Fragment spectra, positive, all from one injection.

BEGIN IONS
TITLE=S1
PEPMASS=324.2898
324.2889 999 precursor
81.0716 72
95.0853 71 C7H11+
306.2780 65 C20H36NO+ loss of H2O
307.2634 56 C20H35O2+ loss of NH3
263.2377 54 C18H31O+ loss of C2H7NO
283.2643 50 C18H35O2+ loss of C2H3N
109.1032 46
123.1193 39
245.2256 34 C18H29+ loss of C2H9NO2
121.1011 32 C9H13+
83.0850 28 C6H11+
265.2518 17 C18H33O+ loss of C2H5NO
284.2684 16
247.2398 16
139.1095 15
165.1661 15
93.0711 14 C7H9+
107.0888 14
191.1787 13 C14H23+ loss of C6H15NO2
161.1327 13 C12H17+ loss of C8H21NO2
246.2275 13
248.2550 13
163.1520 12
125.0978 11
167.1437 11 C11H19O+ loss of C9H19NO
322.2040 11
133.1004 10 C10H13+ loss of C10H25NO2
END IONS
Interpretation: The ion is C20H38NO2+. Confidence 1.00. RT 492 s.

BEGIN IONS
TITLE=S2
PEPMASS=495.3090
155.0108 999 C3H8O5P+
495.3084 865 precursor
229.0462 734 C6H14O7P+
173.0207 533 C3H10O6P+
247.0578 257 C6H16O8P+
98.9833 232 H4O4P+
421.2747 78 C21H42O6P+ loss of C3H6O2
230.0503 72
281.0792 60 C10H18O7P+
81.0708 59 C6H9+
249.2582 58 C18H33+
95.0857 52 C7H11+
156.0132 45
83.0859 34
END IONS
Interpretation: Probably LPG O-18:2, C24H47O8P, as [M+H]+. Confidence 0.74. RT 485 s.

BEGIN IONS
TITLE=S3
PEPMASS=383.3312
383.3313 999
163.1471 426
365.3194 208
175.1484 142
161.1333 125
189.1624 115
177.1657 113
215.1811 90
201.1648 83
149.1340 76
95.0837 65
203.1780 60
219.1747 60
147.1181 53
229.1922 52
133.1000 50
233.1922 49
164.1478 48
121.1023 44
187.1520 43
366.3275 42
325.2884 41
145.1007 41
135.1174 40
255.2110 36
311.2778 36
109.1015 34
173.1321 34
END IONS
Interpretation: C27H43O+; most likely C27H42O as [M+H]+. No structure assigned. RT 495 s.

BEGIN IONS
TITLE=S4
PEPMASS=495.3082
495.3087 999 precursor
155.0102 973 C3H8O5P+
229.0467 701 C6H14O7P+
173.0207 448 C3H10O6P+
98.9840 216 H4O4P+
247.0583 161 C6H16O8P+
421.2694 87 C21H42O6P+ loss of C3H6O2
81.0697 66 C6H9+
249.2559 61
281.0794 56 C10H18O7P+
230.0511 52
109.1003 51 C8H13+
156.0137 51
83.0857 38
95.0869 36
245.0444 35
97.0993 30
END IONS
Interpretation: Probably LPG O-18:2, C24H47O8P, as [M+H]+. Confidence 0.75. RT 484 s.

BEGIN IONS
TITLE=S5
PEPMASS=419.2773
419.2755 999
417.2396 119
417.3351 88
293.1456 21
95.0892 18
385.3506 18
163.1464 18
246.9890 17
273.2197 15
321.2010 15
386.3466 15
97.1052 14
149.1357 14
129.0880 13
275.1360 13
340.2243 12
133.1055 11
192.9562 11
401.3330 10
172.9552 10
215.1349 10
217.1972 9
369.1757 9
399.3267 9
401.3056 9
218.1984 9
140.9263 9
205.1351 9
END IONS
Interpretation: Losses from the precursor: C6H10O4 to 273.2197. RT 487 s.

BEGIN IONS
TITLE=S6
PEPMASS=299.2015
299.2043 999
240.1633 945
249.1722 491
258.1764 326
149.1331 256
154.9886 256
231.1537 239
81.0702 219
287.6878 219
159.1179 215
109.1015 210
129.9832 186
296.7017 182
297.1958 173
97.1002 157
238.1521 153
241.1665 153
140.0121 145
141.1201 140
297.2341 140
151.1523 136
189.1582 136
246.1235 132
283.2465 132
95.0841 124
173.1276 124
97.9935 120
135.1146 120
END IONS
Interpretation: Low-mass fragments fit 159.1179 C12H15+, 149.1331 C11H17+, 109.1015 C8H13+, 97.1002 C7H13+, 81.0702 C6H9+. RT 495 s.

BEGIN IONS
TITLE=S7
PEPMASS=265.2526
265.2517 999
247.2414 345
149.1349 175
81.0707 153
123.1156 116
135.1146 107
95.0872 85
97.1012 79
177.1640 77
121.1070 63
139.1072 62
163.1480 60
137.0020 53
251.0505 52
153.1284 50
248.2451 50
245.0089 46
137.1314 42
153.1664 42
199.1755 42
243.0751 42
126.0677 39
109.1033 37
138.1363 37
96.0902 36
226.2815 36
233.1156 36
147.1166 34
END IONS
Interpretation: The ion is C18H33O+. Possibly formed in the source. RT 491 s.

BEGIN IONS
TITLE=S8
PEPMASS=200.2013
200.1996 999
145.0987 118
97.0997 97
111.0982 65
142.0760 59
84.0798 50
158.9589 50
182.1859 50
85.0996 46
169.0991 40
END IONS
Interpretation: C12H26NO+; most likely C12H25NO as [M+H]+. No structure assigned. RT 497 s.

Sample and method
Source: Mus musculus
MS platform: maXis
Material: cecum
Treatment: poly I:C, Streptococcus
Study: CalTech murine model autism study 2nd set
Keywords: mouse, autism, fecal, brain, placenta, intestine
